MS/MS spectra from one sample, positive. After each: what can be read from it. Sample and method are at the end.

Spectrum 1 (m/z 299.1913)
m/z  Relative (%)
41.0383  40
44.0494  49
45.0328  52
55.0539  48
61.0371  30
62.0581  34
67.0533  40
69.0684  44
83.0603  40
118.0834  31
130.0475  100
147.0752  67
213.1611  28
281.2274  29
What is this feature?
Best ion formula, uncertain: C15H27N2O4+. This scan alone may not settle the call. RT = 10.2 min Energy setting: 20.
Assigned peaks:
  213.1611: C11H21N2O2+ (C4H6O2 lost)
  147.0752: C5H11N2O3+
  130.0475: C5H8NO3+
  83.0603: C4H7N2+
  69.0684: C5H9+
  67.0533: C5H7+
  62.0581: C2H8NO+
  55.0539: C4H7+
  45.0328: C2H5O+
  44.0494: C2H6N+
  41.0383: C3H5+

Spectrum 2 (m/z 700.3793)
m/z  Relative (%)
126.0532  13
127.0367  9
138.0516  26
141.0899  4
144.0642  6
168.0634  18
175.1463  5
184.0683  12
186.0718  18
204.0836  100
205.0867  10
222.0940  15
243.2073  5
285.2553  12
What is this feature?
Likely formula C35H57NO13 ([M+H]+, ion C35H58NO13+). RT = 9.3 min Energy setting: 20.
Assigned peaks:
  285.2553: C21H33+
  243.2073: C18H27+
  222.0940: C8H16NO6+
  204.0836: C8H14NO5+
  175.1463: C13H19+
  168.0634: C8H10NO3+
  144.0642: C6H10NO3+
  141.0899: C8H13O2+
  127.0367: C6H7O3+
  126.0532: C6H8NO2+

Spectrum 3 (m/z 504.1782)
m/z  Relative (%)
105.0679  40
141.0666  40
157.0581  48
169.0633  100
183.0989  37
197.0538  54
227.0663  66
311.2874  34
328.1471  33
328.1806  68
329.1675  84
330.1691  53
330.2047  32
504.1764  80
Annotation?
Losses from the precursor: C6H8O6 to 328.1471. RT = 10.1 min Energy setting: 20.

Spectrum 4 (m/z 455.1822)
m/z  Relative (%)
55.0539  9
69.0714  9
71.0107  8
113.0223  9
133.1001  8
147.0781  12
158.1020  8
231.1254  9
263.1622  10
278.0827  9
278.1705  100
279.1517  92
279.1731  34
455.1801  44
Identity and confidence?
Losses from the precursor: C6H8O6 to 279.1517. By mass alone: 71.0107 C3H3O2+, 69.0714 C5H9+, 55.0539 C4H7+. RT = 9.0 min Energy setting: 20.

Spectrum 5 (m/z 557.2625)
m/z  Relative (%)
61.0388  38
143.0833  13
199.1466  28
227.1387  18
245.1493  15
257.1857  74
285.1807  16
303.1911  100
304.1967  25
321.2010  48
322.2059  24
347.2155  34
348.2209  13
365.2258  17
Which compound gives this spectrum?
Unassigned. RT = 8.9 min Energy setting: 20.

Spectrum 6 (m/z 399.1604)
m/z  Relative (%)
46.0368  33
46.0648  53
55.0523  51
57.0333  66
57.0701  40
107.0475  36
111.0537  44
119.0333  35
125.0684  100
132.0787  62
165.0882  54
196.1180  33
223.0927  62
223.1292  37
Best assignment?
Losses from the precursor: C6H8O6 to 223.1292. By mass alone: 57.0701 C4H9+, 57.0333 C3H5O+, 55.0523 C4H7+, 46.0648 C2H8N+. Ranked ion formulas (unconfirmed): C14H27N2O11+, score 0.08. RT = 8.0 min Energy setting: 20.

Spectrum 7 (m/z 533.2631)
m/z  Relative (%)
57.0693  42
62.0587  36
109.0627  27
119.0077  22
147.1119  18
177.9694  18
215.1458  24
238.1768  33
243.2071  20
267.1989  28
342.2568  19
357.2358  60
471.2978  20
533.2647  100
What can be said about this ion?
Losses from the precursor: C6H8O6 to 357.2358. By mass alone: 62.0587 C2H8NO+, 57.0693 C4H9+. RT = 10.3 min Energy setting: 20.

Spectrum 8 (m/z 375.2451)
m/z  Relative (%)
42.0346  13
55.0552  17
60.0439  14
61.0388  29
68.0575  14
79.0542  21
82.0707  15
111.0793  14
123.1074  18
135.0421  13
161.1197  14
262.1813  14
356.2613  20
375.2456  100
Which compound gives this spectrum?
By mass alone: 60.0439 C2H6NO+, 55.0552 C4H7+, 42.0346 C2H4N+. RT = 10.3 min Energy setting: 20.

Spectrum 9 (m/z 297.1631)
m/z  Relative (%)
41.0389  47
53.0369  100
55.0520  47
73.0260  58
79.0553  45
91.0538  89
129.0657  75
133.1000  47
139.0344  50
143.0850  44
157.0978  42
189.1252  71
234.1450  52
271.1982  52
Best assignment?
By mass alone: 79.0553 C6H7+, 55.0520 C4H7+, 41.0389 C3H5+. The spectrum may be mixed. RT = 9.5 min Energy setting: 20.

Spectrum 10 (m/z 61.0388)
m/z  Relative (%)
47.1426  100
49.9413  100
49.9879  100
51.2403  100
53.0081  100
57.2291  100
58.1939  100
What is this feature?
Best ion formula, uncertain: CH5N2O+. Some main peaks are unassigned, so the spectrum may be mixed. RT = 9.5 min Energy setting: 20.

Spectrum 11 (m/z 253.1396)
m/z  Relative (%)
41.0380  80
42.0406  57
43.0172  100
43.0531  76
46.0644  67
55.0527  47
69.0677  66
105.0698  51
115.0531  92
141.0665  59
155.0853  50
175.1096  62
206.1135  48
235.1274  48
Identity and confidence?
Losses from the precursor: H2O to 235.1274. By mass alone: 69.0677 C5H9+, 55.0527 C4H7+, 46.0644 C2H8N+, 43.0531 C3H7+, 43.0172 C2H3O+, 41.0380 C3H5+. RT = 8.6 min Energy setting: 20.

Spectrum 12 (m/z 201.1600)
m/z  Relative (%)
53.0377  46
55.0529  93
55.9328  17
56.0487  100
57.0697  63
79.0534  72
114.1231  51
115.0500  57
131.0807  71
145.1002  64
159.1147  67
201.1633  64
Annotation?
Losses from the precursor: C3H6 to 159.1147. By mass alone: 57.0697 C4H9+, 56.0487 C3H6N+, 55.0529 C4H7+. Ranked ion formulas (unconfirmed): C10H21N2O2+, score 0.13. RT = 9.7 min Energy setting: 20.

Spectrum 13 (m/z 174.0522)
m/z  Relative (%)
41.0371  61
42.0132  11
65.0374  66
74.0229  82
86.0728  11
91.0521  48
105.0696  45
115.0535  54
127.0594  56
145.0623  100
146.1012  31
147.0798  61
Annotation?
Best ion formula, uncertain: C10H8NO2+. Possibly formed in the source. RT = 7.6 min Energy setting: 20.

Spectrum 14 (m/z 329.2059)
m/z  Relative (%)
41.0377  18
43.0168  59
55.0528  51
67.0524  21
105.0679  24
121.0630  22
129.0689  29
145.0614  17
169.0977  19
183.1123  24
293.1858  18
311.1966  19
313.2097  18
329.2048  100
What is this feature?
Losses from the precursor: H2O to 311.1966, 2 H2O to 293.1858. Ranked ion formulas (unconfirmed): C16H29N2O5+, score 0.61. Top candidate: [M+H]+ of C16H28N2O5. Under C16H29N2O5+: main product ions: 311.1966 C16H27N2O4+, 293.1858 C16H25N2O3+, 183.1123 C9H15N2O2+, 169.0977 C8H13N2O2+, 145.0614 C5H9N2O3+, 129.0689 C10H9+, 121.0630 C8H9O+, 105.0679 C8H9+, 67.0524 C5H7+, 55.0528 C4H7+, 43.0168 C2H3O+, 41.0377 C3H5+. RT = 9.3 min Energy setting: 20.

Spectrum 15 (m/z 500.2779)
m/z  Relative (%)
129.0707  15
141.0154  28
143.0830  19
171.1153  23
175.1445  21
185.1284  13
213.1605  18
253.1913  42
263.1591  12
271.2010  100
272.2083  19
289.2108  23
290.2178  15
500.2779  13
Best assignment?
Best ion formula, uncertain: C25H42NO9+. Another ion of the same compound would help confirm this. RT = 9.4 min Energy setting: 20.
Assigned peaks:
  500.2779: C25H42NO9+ precursor
  271.2010: C19H27O+
  253.1913: C19H25+
  213.1605: C16H21+
  171.1153: C13H15+
  143.0830: C11H11+
  129.0707: C10H9+

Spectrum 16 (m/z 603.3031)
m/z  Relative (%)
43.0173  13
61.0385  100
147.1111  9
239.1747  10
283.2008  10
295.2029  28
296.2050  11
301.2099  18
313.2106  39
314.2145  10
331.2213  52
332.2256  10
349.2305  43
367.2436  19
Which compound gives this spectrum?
By mass alone: 43.0173 C2H3O+. RT = 8.7 min Energy setting: 20.

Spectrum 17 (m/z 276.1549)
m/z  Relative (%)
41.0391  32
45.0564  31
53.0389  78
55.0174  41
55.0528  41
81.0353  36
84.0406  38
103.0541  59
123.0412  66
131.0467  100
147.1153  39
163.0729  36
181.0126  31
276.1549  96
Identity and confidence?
The ion is C16H22NO3+. This scan alone may not settle the call. RT = 8.7 min Energy setting: 20.
Ranked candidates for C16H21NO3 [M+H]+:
  rolipram, COc1ccc(C2CNC(=O)C2)cc1OC1CCCC1 (26%)
  none of these (74%)
Assigned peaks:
  276.1549: C16H22NO3+ precursor
  163.0729: C10H11O2+
  147.1153: C11H15+
  131.0467: C9H7O+
  103.0541: C8H7+
  55.0528: C4H7+
  55.0174: C3H3O+
  53.0389: C4H5+
  41.0391: C3H5+

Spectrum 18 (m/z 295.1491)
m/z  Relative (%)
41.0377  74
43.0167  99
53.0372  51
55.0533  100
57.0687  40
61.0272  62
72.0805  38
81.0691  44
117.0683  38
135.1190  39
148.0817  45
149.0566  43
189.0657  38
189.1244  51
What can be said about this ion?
By mass alone: 72.0805 C4H10N+, 61.0272 C2H5O2+, 57.0687 C4H9+, 55.0533 C4H7+, 43.0167 C2H3O+, 41.0377 C3H5+. RT = 8.7 min Energy setting: 20.

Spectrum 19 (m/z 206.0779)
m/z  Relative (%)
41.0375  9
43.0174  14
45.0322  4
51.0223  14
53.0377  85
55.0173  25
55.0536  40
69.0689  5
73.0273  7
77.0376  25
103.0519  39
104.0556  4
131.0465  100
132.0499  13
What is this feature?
The ion is C11H12NO3+. RT = 8.7 min Energy setting: 20.
Assigned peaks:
  103.0519: C8H7+
  77.0376: C6H5+
  73.0273: C3H5O2+
  69.0689: C5H9+
  55.0536: C4H7+
  55.0173: C3H3O+
  53.0377: C4H5+
  51.0223: C4H3+
  45.0322: C2H5O+
  43.0174: C2H3O+
  41.0375: C3H5+

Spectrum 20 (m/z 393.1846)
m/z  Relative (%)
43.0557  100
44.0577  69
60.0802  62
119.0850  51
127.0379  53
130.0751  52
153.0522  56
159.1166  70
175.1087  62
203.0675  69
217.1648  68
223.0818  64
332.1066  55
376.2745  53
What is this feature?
By mass alone: 60.0802 C3H10N+, 43.0557 C3H7+. RT = 10.0 min Energy setting: 20.

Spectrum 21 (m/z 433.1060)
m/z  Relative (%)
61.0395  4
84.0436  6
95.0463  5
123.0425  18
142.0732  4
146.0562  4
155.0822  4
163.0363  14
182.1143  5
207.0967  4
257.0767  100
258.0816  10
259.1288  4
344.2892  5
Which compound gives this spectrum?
The ion is C21H21O10+. This scan alone may not settle the call. RT = 7.5 min Energy setting: 20.
Assigned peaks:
  257.0767: C15H13O4+
  163.0363: C9H7O3+
  123.0425: C7H7O2+

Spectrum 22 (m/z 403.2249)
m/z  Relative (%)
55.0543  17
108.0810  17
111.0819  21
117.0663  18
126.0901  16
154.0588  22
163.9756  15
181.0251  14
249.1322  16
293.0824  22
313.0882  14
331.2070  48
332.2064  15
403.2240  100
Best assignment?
By mass alone: 108.0810 C7H10N+, 55.0543 C4H7+. RT = 9.7 min Energy setting: 20.

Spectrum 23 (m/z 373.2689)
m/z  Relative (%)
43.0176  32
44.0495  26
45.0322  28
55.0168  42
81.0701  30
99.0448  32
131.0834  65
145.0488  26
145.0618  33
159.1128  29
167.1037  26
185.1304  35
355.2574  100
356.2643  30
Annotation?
The ion is C24H37O3+. This scan alone may not settle the call. RT = 10.3 min Energy setting: 20.

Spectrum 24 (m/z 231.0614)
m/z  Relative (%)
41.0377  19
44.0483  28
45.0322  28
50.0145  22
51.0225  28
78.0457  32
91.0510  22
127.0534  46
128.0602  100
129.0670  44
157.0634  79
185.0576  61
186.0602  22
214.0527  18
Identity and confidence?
The ion is C13H11O4+. This scan alone may not settle the call. RT = 7.6 min Energy setting: 20.
Ranked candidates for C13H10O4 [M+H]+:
  CC1(O)COC2=CC(=O)C(=O)c3cccc1c32 (11%)
  Nocardione A, CC1CC2=C(O1)c1cccc(O)c1C(=O)C2=O (11%)
  Coniochaeton A, Cc1cc(O)c2c(=O)c3c(oc2c1)CCC3=O (5%)
  none of these (73%)
Assigned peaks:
  185.0576: C12H9O2+ (CH2O2 lost)
  157.0634: C11H9O+ (C2H2O3 lost)
  127.0534: C10H7+
  51.0225: C4H3+
  45.0322: C2H5O+
  41.0377: C3H5+

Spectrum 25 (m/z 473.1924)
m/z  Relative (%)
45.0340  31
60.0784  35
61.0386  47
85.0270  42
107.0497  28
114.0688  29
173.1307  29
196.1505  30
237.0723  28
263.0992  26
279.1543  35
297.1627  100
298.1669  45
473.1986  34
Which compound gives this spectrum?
Losses from the precursor: C6H8O6 to 297.1627. By mass alone: 45.0340 C2H5O+. RT = 7.9 min Energy setting: 20.

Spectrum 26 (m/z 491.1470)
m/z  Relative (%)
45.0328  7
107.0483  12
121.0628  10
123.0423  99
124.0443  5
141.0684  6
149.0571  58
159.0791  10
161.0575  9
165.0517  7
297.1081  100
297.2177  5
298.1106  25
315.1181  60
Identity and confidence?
Best ion formula, uncertain: C24H27O11+. RT = 8.3 min Energy setting: 20.
Assigned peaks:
  315.1181: C18H19O5+
  297.1081: C18H17O4+
  161.0575: C10H9O2+
  159.0791: C11H11O+
  149.0571: C9H9O2+
  141.0684: C11H9+
  123.0423: C7H7O2+
  121.0628: C8H9O+
  107.0483: C7H7O+
  45.0328: C2H5O+

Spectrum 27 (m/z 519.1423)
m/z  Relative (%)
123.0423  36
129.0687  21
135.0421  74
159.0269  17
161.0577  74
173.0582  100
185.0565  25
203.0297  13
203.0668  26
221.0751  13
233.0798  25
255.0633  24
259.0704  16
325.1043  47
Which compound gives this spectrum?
Likely formula C25H26O12 ([M+H]+, ion C25H27O12+). RT = 9.3 min Energy setting: 20.
Ranked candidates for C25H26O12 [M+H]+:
  O=C(O)C1OC(Oc2ccc(C3OCC4C(c5ccc6c(c5)OCO6)OCC34)cc2O)C(O)C(O)C1O (36%)
  O=C(O)C1OC(Oc2cc(C3OCC4C(c5ccc6c(c5)OCO6)OCC34)ccc2O)C(O)C(O)C1O (8%)
  none of these (56%)
Assigned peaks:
  325.1043: C19H17O5+
  255.0633: C15H11O4+
  233.0798: C13H13O4+
  203.0668: C12H11O3+
  173.0582: C11H9O2+
  161.0577: C10H9O2+
  159.0269: C6H7O5+
  135.0421: C8H7O2+
  129.0687: C10H9+
  123.0423: C7H7O2+

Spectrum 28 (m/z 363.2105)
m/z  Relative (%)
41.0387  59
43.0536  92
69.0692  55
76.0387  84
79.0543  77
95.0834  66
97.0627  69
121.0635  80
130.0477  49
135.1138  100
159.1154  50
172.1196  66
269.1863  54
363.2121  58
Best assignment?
Best ion formula, uncertain: C21H31O5+. This scan alone may not settle the call. RT = 8.4 min Energy setting: 20.
Ranked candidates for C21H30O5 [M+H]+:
  18-hydroxycorticosterone, CC12CCC(=O)C=C1CCC1C2C(O)CC2(CO)C(C(=O)CO)CCC12 (17%)
  17,21-dihydroxy-5beta-pregnane-3,11,20-trione, CC12CCC(=O)CC1CCC1C2C(=O)CC2(C)C1CCC2(O)C(=O)CO (9%)
  Hydrocortisone, CC12CCC(=O)C=C1CCC1C2C(O)CC2(C)C1CCC2(O)C(=O)CO (4%)
  none of these (70%)
Assigned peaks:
  363.2121: C21H31O5+ precursor
  269.1863: C19H25O+ (C2H6O4 lost)
  159.1154: C12H15+
  121.0635: C8H9O+
  97.0627: C6H9O+
  95.0834: C7H11+
  79.0543: C6H7+
  69.0692: C5H9+
  43.0536: C3H7+
  41.0387: C3H5+

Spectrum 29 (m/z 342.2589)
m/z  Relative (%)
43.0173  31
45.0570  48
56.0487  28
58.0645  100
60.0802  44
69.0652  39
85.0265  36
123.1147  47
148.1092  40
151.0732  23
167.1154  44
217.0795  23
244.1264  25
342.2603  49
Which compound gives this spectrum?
By mass alone: 60.0802 C3H10N+, 58.0645 C3H8N+, 56.0487 C3H6N+, 43.0173 C2H3O+. Ranked ion formulas (unconfirmed): C19H36NO4+, score 0.18. RT = 7.8 min Energy setting: 20.

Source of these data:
Sample origin: Homo sapiens
Mass spectrometer: Bruker TIMS tof MS
Study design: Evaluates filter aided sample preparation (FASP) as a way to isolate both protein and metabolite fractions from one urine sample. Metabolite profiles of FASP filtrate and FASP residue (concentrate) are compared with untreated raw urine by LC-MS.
Sample: extract: untreated raw urine; material: urine; chromatography: Reversed phase; Bruker Intensity Solo 1.8 C18-2 (2.1 × 100 mm 1.8 μm 90 Å); factor: Metabolite peak Area; sample source: Urine
Title: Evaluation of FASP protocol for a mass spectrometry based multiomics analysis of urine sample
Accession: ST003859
